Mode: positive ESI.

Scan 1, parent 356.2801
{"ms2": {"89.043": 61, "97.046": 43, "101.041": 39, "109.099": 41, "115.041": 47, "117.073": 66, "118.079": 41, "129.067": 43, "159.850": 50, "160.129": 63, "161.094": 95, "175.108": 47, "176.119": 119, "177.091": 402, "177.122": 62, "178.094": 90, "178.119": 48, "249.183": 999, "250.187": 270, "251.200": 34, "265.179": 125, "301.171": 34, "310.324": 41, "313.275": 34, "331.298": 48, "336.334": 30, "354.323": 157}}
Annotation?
C20H38NO4+; most likely C20H34O4 as [M+NH4]+. No structure assigned. Some main peaks are unassigned, so the spectrum may be mixed. Eluted at 7.8 min.

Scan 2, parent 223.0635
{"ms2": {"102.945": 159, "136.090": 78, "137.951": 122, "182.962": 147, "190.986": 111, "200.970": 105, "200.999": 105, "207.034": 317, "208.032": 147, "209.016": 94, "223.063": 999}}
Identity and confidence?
Likely siloxane background ion. A better scan would help confirm this. (p = 0.93). Eluted at 8.0 min.

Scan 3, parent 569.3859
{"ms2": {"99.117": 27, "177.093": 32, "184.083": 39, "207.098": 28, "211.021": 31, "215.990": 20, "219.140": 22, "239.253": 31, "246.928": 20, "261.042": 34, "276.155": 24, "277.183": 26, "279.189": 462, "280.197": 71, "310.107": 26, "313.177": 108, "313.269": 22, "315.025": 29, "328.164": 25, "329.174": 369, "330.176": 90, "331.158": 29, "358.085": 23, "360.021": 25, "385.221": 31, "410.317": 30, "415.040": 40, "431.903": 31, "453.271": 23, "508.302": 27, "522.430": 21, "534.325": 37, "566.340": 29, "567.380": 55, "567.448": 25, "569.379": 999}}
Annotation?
Tentative composition C35H53O6+. A better scan would help confirm this. Eluted at 7.8 min.

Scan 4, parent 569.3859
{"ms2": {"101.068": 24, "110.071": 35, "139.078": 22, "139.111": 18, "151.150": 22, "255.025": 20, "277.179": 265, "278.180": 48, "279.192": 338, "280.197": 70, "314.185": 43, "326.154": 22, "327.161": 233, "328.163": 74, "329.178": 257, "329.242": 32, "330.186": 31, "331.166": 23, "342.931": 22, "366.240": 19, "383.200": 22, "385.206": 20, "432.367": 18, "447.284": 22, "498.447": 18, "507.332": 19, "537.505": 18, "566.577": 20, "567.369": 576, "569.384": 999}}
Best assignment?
Tentative composition C35H53O6+. A better scan would help confirm this. Eluted at 7.8 min.

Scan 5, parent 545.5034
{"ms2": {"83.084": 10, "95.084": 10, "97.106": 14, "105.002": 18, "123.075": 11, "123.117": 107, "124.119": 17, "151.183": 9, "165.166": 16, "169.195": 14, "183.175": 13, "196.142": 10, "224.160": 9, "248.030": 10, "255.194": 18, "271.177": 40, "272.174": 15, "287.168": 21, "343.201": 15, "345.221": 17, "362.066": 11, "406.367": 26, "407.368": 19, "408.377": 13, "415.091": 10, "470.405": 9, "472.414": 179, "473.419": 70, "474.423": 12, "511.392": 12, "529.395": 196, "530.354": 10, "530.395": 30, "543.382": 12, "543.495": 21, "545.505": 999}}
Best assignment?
Small ions: 169.195 C12H25+, 123.117 C9H15+. No confident formula. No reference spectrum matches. Eluted at 7.8 min.

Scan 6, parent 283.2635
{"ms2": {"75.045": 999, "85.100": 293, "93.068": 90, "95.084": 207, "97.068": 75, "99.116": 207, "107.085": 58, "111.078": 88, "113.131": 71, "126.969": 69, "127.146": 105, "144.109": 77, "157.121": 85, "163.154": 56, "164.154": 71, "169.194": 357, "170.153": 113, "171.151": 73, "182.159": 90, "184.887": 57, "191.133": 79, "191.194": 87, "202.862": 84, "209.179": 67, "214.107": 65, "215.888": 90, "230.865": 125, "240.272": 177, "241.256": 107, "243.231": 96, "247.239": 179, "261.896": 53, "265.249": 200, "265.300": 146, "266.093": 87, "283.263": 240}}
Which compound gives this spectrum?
C18H35O2+; most likely C18H34O2 as [M+H]+. No structure assigned. Eluted at 7.9 min.

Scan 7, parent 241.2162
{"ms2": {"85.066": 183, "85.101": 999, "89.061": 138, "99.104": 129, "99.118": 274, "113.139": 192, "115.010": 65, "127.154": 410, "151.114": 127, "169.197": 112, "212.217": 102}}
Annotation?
Tentative composition C15H29O2+. A better scan would help confirm this. Eluted at 7.8 min.

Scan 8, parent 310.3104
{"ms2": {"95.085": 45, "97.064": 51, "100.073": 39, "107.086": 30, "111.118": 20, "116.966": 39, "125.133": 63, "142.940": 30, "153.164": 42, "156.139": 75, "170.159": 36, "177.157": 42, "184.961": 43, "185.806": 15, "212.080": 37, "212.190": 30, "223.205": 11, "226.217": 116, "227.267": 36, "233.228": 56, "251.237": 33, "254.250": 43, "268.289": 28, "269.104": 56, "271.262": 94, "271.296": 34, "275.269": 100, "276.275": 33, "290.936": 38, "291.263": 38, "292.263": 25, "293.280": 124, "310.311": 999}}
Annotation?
Tentative composition C20H40NO+. Eluted at 7.8 min.

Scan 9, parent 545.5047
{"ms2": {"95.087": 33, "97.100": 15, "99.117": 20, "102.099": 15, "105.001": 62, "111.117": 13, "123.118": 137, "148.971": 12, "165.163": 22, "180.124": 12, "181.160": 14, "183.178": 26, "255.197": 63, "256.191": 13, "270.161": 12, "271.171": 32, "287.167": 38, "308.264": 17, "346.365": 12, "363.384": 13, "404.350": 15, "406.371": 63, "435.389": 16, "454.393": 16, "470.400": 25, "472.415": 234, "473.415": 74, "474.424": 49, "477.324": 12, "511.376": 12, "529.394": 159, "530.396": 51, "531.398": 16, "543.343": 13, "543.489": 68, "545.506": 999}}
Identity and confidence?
Small ions: 165.163 C12H21+, 123.118 C9H15+, 111.117 C8H15+, 99.117 C7H15+. No confident formula. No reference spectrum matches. Eluted at 7.8 min.

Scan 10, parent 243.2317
{"ms2": {"75.043": [999, "C3H7O2+"], "75.064": 124, "85.102": [130, "C6H13+"], "97.100": [159, "C7H13+"], "99.034": 42, "99.120": 134, "100.119": 109, "113.133": [188, "C8H17+"], "127.145": 76, "160.951": 117, "169.195": [143, "C12H25+ (C3H6O2 lost)"], "186.106": 72, "201.113": 109, "225.190": 105}}
Best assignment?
C15H31O2+; most likely C15H30O2 as [M+H]+. No structure assigned. A better scan would help confirm this. (p = 0.79). Eluted at 7.9 min.
Possible structures for C15H30O2 [M+H]+ (probability): Dodecyl propionate, CCCCCCCCCCCCOC(=O)CC: 0.20; 10-methylundecyl propanoate, CCC(=O)OCCCCCCCCCC(C)C: 0.03; other: 0.77

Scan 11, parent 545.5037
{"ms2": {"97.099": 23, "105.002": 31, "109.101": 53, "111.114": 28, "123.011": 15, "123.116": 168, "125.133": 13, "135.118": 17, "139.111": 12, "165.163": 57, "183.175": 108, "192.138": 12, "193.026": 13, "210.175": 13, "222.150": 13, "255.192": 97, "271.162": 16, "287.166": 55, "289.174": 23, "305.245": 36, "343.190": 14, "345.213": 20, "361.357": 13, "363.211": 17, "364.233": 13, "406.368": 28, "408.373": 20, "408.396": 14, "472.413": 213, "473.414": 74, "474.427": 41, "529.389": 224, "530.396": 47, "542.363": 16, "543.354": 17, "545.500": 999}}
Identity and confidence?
Small ions: 165.163 C12H21+, 135.118 C10H15+, 125.133 C9H17+, 109.101 C8H13+. No confident formula. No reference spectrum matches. Eluted at 7.9 min.

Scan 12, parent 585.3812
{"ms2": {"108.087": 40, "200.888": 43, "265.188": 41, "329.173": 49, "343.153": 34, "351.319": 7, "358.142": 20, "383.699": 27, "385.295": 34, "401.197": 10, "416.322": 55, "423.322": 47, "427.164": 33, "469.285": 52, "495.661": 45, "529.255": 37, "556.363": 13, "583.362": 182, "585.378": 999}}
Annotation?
Tentative composition C30H58NaO7S+. Another ion of the same compound would help confirm this. Eluted at 8.0 min.

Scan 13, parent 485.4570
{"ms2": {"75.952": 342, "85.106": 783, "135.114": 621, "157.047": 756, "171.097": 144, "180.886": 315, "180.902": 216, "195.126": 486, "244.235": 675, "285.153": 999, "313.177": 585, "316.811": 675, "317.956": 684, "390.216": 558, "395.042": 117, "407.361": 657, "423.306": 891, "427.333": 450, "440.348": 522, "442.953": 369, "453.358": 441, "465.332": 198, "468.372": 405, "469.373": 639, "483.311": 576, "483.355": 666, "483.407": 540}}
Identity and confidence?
Tentative composition C30H61O4+. A better scan would help confirm this. Some main peaks are unassigned, so the spectrum may be mixed. Eluted at 7.9 min.

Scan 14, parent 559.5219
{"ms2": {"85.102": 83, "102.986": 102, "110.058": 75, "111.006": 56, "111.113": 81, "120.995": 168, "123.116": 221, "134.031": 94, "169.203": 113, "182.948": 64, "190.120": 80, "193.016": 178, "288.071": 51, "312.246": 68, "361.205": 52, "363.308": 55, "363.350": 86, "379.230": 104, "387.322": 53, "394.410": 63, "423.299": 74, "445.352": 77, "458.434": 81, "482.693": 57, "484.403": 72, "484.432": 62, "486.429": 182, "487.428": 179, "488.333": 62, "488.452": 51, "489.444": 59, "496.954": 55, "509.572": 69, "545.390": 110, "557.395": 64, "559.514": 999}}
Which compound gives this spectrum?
Small ions: 123.116 C9H15+, 85.102 C6H13+. No confident formula. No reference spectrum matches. Eluted at 7.9 min.

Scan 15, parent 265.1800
{"ms2": {"159.082": 34, "177.091": [999, "C11H13O2+ (C5H12O lost)"], "178.096": 107, "265.178": [395, "precursor"]}}
What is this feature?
Tentative composition C16H25O3+. A better scan would help confirm this. (p = 0.72). Eluted at 7.8 min.

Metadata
Sample origin: Homo sapiens
Instrument: maXis
Study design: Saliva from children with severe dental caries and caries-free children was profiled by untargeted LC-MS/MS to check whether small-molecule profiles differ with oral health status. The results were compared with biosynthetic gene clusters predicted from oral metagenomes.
Clinical group: healthy, caries free
Dentition stage: Mixed
Material: saliva
Method: C18 reverse phase, ESI positive, maXis
Extract: methanol-water (4:1)
Dataset: Children Saliva
